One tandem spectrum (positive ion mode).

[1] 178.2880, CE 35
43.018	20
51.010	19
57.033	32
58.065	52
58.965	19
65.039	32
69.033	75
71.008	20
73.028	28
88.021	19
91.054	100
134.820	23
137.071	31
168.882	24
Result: No annotation. Elutes at 190 s.

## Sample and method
Organism: Homo sapiens
Instrument: Thermo Orbitrap Fusion Lumos Tribrid
Method: HILIC positive
Material: bone marrow serum
Clinical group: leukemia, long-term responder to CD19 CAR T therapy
Time: day 28 after CAR T infusion
Treatment: CD19 CAR T cell therapy
Run details: sample source: Bone marrow serum
Dataset: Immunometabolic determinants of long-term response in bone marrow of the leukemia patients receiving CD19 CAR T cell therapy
